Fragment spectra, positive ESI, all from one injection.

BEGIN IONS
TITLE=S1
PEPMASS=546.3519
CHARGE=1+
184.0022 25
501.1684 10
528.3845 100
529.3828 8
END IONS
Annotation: Composition C28H53NO7P+; not identified further. A better scan would help confirm this. Some main peaks are unassigned, so the spectrum may be mixed. RT 912 s.

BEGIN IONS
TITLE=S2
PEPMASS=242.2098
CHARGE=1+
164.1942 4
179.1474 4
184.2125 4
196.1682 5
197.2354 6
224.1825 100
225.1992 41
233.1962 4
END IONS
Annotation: Best ion formula, uncertain: C14H28NO2+. Some main peaks are unassigned, so the spectrum may be mixed. RT 1036 s.

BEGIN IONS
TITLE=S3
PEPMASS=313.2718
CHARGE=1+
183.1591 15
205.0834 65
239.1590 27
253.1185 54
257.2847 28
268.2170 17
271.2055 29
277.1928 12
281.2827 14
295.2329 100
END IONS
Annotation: Best ion formula, uncertain: C19H37O3+. A better scan would help confirm this. Some main peaks are unassigned, so the spectrum may be mixed. RT 768 s.

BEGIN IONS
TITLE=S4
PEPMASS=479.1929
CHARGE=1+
117.0095 65
127.0148 59 C2H8O4P+
147.0198 46 C5H8O3P+
179.0457 34 C6H12O4P+
209.0560 21 C7H14O5P+
227.0666 14
243.0168 29 C6H13O6P2+
273.0273 100 C7H15O7P2+
353.1858 17 C19H30O4P+
479.1928 28 precursor
END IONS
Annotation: C21H37O8P2+; most likely C21H36O8P2 as [M+H]+. No structure assigned. Confidence 0.81. RT 753 s.
Ranked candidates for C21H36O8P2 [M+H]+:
  13% COP(=O)(OC)OCC1(CO)COP(Oc2ccc(C(C)(C)C)cc2C(C)(C)C)OC1 (in silico)
  87% other

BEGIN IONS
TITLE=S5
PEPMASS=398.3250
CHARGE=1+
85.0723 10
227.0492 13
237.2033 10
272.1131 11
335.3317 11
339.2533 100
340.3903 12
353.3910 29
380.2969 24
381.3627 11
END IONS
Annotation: Best ion formula, uncertain: C23H44NO4+. A better scan would help confirm this. RT 887 s.

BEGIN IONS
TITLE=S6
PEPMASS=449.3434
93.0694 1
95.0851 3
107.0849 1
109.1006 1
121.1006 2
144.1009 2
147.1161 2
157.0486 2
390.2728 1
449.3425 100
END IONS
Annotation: By mass alone: 147.1161 C11H15+, 144.1009 C7H14NO2+, 121.1006 C9H13+, 109.1006 C8H13+, 107.0849 C8H11+, 95.0851 C7H11+, 93.0694 C7H9+. RT 844 s.

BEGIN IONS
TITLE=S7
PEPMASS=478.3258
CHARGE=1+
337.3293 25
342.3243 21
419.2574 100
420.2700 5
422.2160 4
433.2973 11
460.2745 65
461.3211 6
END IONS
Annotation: Composition C24H49NO6P+; not identified further. A better scan would help confirm this. RT 917 s.

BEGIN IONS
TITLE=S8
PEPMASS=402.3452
85.0743 11
239.2065 7
240.2758 12
283.3331 70
339.3074 13
341.3010 15
342.2763 100 C23H36NO+
343.2855 76 C23H37NO+•
357.3622 21
384.2855 11
END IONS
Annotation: Best ion formula, uncertain: C25H44N3O+. Confidence 0.65. RT 1010 s.

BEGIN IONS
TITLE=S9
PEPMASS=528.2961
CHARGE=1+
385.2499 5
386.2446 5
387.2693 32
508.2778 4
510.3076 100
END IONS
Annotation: Composition C27H45NO7P+; not identified further. The selected precursor is its M+2 isotope peak. RT 798 s.

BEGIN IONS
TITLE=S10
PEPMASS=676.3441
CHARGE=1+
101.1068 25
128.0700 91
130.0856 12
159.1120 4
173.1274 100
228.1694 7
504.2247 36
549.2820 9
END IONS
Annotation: By mass alone: 173.1274 C8H17N2O2+, 130.0856 C6H12NO2+, 128.0700 C6H10NO2+, 101.1068 C5H13N2+. RT 737 s.

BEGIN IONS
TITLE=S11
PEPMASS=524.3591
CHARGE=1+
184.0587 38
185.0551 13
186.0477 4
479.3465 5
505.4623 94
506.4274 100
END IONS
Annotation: Best ion formula, uncertain: C26H53NO7P+. The selected precursor is its M+2 isotope peak. RT 1016 s.

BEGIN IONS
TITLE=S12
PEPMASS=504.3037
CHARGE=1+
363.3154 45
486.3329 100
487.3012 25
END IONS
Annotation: Composition C25H47NO7P+; not identified further. A better scan would help confirm this. Some main peaks are unassigned, so the spectrum may be mixed. RT 950 s.

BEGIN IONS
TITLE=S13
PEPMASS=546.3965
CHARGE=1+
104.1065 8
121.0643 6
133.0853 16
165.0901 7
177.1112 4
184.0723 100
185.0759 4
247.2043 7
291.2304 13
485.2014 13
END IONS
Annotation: By mass alone: 133.0853 C6H13O3+, 121.0643 C8H9O+, 104.1065 C5H14NO+. RT 852 s.

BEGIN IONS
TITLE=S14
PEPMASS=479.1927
117.0093 31
127.0147 32 C2H8O4P+
147.0196 29 C5H8O3P+
179.0455 19 C6H12O4P+
195.0403 9 C6H12O5P+
209.0558 15 C7H14O5P+
243.0164 19 C6H13O6P2+
273.0270 100 C7H15O7P2+
353.1852 14 C19H30O4P+
479.1924 32 precursor
END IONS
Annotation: C21H37O8P2+; most likely C21H36O8P2 as [M+H]+. No structure assigned. Confidence 0.81. RT 1106 s.
Ranked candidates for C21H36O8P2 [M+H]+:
  13% COP(=O)(OC)OCC1(CO)COP(Oc2ccc(C(C)(C)C)cc2C(C)(C)C)OC1 (in silico)
  87% other

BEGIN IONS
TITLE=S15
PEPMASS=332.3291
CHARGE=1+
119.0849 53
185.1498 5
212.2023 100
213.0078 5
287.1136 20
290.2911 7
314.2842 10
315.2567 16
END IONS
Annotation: Composition C23H42N+; not identified further. A better scan would help confirm this. Some main peaks are unassigned, so the spectrum may be mixed. RT 824 s.

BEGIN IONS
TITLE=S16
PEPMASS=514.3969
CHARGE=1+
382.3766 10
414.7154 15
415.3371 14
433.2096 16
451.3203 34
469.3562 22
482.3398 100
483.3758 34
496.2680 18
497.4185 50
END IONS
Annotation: Best ion formula, uncertain: C31H52N3O3+. A better scan would help confirm this. RT 900 s.

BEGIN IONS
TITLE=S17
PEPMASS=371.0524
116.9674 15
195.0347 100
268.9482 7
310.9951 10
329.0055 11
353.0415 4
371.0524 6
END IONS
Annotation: Likely metal adduct ion. Confidence 0.78. RT 812 s.

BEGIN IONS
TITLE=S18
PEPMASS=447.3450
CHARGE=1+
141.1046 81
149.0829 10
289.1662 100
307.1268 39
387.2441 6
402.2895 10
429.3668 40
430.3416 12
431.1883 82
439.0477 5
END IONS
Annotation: Best ion formula, uncertain: C28H47O4+. A better scan would help confirm this. Some main peaks are unassigned, so the spectrum may be mixed. RT 1044 s.

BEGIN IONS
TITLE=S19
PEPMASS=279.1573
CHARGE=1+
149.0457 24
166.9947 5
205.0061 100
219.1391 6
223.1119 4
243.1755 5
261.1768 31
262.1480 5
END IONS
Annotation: Composition C16H23O4+; not identified further. A better scan would help confirm this. Some main peaks are unassigned, so the spectrum may be mixed. RT 865 s.

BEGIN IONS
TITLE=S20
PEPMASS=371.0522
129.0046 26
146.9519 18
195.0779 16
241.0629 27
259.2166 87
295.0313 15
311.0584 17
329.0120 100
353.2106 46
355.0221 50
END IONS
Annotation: Likely metal adduct ion. A better scan would help confirm this. Confidence 0.76. RT 690 s.

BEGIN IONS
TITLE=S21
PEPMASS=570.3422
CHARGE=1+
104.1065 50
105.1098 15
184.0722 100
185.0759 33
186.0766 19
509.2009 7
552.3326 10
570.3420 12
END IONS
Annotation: A weak lead: LPC 22:6, C30H50NO7P, [M+H]+. The selected precursor is its M+2 isotope peak. Confidence 0.55. RT 762 s.

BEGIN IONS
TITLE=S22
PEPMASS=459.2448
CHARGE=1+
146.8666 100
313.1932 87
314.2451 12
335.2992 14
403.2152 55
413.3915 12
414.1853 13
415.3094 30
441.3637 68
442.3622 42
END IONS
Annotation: Best ion formula, uncertain: C21H41NaO7P+. A better scan would help confirm this. RT 983 s.

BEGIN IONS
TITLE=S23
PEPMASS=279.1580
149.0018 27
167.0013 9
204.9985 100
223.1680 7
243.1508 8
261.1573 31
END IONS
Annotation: Composition C16H23O4+; not identified further. A better scan would help confirm this. Some main peaks are unassigned, so the spectrum may be mixed. RT 1043 s.

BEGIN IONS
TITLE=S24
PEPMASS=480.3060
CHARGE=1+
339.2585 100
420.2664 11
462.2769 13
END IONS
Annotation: Best ion formula, uncertain: C23H47NO7P+. A better scan would help confirm this. RT 988 s.

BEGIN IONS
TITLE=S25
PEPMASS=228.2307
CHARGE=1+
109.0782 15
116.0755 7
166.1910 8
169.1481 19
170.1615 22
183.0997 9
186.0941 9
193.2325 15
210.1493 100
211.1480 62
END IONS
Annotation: Best ion formula, uncertain: C14H30NO+. Some main peaks are unassigned, so the spectrum may be mixed. RT 922 s.

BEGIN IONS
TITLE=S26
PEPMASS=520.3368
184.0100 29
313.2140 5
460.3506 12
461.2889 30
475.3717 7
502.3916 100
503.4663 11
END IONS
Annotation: Composition C26H51NO7P+; not identified further. A better scan would help confirm this. Some main peaks are unassigned, so the spectrum may be mixed. RT 953 s.

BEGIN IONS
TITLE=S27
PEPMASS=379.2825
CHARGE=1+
121.1006 29 C9H13+
133.1004 23 C10H13+
175.1471 20 C13H19+
185.1313 22 C14H17+
189.1625 31 C14H21+
203.1782 40 C15H23+
259.2406 20 C19H31+
269.2248 48 C20H29+
287.2353 100 C20H31O+
305.2455 20 C20H33O2+
END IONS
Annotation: C23H39O4+; most likely C23H38O4 as [M+H]+. No structure assigned. Likely class: Glycerolipids. Confidence 1.00. RT 1116 s.

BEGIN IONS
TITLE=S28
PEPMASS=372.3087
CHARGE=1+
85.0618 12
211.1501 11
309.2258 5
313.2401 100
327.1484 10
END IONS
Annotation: Best ion formula, uncertain: C21H42NO4+. RT 686 s.

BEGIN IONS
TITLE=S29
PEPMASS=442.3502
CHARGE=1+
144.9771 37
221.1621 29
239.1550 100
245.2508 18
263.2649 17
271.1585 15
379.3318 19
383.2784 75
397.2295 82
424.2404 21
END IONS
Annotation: Best ion formula, uncertain: C25H48NO5+. RT 765 s.

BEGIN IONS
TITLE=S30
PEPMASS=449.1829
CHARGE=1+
117.0094 100
147.0197 46 C5H8O3P+
149.0354 12 C5H10O3P+
155.0095 15
165.0301 29 C5H10O4P+
179.0456 13 C6H12O4P+
213.0064 15 C5H11O5P2+
243.0167 73 C6H13O6P2+
361.0944 12 C15H23O6P2+
417.1566 14 C19H31O6P2+
END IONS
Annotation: Best ion formula, uncertain: C20H35O7P2+. Confidence 0.58. RT 743 s.

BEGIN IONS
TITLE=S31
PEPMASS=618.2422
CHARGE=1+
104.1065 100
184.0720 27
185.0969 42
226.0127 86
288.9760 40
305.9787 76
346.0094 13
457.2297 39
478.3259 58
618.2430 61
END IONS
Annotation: By mass alone: 104.1065 C5H14NO+. RT 966 s.

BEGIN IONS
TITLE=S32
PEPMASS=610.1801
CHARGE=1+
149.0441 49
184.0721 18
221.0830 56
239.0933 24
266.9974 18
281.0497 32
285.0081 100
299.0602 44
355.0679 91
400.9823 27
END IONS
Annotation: By mass alone: 149.0441 C5H9O5+. RT 1082 s.

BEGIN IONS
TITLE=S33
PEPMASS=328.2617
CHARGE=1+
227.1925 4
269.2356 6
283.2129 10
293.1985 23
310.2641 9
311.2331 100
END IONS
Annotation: Best ion formula, uncertain: C22H34NO+. A better scan would help confirm this. RT 1049 s.

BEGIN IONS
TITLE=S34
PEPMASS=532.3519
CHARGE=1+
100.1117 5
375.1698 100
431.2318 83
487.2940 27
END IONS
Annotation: Precursor loses C2H7N to 487.2940. By mass alone: 100.1117 C6H14N+. Candidate ion formulas, none certain: C31H51NO4P+ 0.39. RT 906 s.

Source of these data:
Organism or sample type: Mus musculus
Instrument: LTQ Orbitrap Velos Pro
Study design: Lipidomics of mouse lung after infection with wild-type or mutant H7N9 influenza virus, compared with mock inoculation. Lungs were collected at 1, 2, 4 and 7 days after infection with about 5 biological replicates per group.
Material: lung
Method: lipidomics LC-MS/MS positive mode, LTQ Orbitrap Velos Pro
Time: 4 days
Project: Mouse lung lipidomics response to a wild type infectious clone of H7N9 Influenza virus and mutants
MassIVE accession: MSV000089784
